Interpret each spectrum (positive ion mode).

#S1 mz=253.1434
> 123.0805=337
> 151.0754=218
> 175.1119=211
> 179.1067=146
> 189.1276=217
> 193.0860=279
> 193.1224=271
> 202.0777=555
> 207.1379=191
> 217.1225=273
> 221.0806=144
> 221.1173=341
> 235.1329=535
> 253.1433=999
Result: C14H21O4+; most likely C14H20O4 as [M+H]+. No structure assigned. Retention 6.8 min.

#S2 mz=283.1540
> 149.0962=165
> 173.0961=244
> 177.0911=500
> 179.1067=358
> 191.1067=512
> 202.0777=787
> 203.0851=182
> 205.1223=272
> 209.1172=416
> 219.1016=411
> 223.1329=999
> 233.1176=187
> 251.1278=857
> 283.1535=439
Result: C15H23O5+; most likely C15H22O5 as [M+H]+. No structure assigned. Retention 6.9 min.

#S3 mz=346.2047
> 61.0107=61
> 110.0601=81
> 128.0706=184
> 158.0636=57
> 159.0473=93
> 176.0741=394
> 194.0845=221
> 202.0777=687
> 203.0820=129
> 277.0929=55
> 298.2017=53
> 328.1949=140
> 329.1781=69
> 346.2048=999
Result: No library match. No confident formula. Losses from the precursor: NH3 to 329.1781, H2O to 328.1949. Low-mass fragments fit 128.0706 C6H10NO2+, 110.0601 C6H8NO+. Retention 6.9 min.

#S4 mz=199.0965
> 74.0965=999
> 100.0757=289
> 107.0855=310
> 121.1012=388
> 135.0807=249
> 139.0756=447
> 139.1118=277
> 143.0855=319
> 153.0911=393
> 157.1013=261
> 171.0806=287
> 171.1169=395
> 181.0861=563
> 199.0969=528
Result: Peaks explained: 181.0861 C10H13O3+, 153.0911 C9H13O2+, 139.0756 C8H11O2+, 135.0807 C9H11O+, 121.1012 C9H13+, 107.0855 C8H11+. Tentative composition C10H15O4+. Retention 6.7 min.

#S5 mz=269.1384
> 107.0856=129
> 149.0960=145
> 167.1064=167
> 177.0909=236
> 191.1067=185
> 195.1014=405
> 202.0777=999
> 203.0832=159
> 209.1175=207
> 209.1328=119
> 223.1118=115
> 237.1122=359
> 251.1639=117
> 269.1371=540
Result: Assigned ions: 237.1122 C13H17O4+, 209.1175 C12H17O3+, 195.1014 C11H15O3+, 177.0909 C11H13O2+. C14H21O5+; most likely C14H20O5 as [M+H]+. No structure assigned. Retention 6.9 min.
Possible structures for C14H20O5 [M+H]+ (probability): 0.45 COC(=O)CC=CCC1C(=O)CCC1CC(=O)OC; 0.05 COC(=O)CC1CCOC(=O)C12CC(C)(C)CC2=O; 0.50 other

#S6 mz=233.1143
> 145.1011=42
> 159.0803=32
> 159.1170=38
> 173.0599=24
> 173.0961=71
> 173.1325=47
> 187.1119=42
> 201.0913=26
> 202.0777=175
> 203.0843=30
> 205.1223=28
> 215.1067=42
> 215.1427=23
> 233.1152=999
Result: Tentative composition C12H18NaO3+. This spectrum alone may not be enough to confirm it. Retention 6.9 min.

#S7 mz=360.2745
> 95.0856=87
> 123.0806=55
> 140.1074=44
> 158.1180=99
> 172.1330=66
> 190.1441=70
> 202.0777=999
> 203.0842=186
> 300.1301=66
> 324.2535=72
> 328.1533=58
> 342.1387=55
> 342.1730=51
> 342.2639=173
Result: Composition C19H38NO5+; not identified further. This scan alone may not settle the call. Retention 6.9 min.

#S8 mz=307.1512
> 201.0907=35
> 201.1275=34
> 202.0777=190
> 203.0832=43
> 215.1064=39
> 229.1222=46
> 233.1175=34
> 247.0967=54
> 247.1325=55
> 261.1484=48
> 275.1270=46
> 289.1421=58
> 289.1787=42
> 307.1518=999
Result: Tentative composition C15H24NaO5+. This ion alone may not settle the call. Retention 6.8 min.

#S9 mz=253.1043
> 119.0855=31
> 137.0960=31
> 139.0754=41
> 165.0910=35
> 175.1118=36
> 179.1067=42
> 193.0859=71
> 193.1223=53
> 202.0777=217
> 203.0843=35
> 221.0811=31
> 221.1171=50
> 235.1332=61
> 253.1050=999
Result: Tentative composition C11H18NaO5+. This ion alone may not settle the call. Retention 6.7 min.

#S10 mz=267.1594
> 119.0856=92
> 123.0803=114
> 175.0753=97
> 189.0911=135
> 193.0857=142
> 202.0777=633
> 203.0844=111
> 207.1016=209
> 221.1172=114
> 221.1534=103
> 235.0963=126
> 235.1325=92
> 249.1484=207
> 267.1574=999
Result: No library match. No confident formula. Losses from the precursor: H2O to 249.1484, CH4O to 235.1325, CH2O2 to 221.1534, C2H6O to 221.1172. Low-mass fragments fit 119.0856 C9H11+. Retention 6.7 min.

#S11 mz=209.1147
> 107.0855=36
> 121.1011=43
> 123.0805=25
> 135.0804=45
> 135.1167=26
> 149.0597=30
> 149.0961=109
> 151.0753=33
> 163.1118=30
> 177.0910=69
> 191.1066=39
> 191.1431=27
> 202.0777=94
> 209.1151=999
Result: Fragment formulas: 149.0961 C10H13O+, 135.0804 C9H11O+. C10H18NaO3+; most likely C10H18O3 as [M+Na]+. No structure assigned. Retention 6.7 min.

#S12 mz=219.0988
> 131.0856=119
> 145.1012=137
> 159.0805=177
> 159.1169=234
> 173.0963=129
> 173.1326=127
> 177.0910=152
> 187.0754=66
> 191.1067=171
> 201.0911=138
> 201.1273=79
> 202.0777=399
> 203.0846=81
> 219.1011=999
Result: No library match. No confident formula. Retention 6.9 min.

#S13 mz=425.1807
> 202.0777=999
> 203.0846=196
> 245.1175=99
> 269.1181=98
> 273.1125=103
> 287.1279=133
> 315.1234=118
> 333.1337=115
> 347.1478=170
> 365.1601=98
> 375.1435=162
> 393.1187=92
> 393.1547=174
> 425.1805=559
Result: Main product ions: 393.1547 C20H25O8+, 375.1435 C20H23O7+, 287.1279 C17H19O4+. C21H29O9+; most likely C21H28O9 as [M+H]+. No structure assigned. Retention 6.8 min.

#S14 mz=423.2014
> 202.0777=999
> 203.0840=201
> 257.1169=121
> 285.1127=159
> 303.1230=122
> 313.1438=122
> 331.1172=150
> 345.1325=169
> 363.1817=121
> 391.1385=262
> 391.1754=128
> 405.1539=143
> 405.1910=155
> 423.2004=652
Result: Tentative composition C22H31O8+. Retention 6.8 min.

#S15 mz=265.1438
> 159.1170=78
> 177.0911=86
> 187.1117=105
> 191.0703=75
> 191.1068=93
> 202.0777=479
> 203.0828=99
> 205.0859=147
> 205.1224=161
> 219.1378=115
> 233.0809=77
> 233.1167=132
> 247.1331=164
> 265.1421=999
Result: Assigned ions: 247.1331 C15H19O3+, 233.1167 C14H17O3+, 219.1378 C14H19O2+, 205.1224 C13H17O2+, 205.0859 C12H13O3+, 187.1117 C13H15O+. C15H21O4+; most likely C15H20O4 as [M+H]+. No structure assigned. Retention 6.9 min.

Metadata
Listed for the study as a whole: Synechococcus, environmental samples
Instrument: Orbitrap Exploris 480
Material: DOM extract with low algal extract (5 ug)
Method: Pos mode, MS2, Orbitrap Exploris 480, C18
Dataset: DOM Interlab Ring Trial LCMS - Lab 26
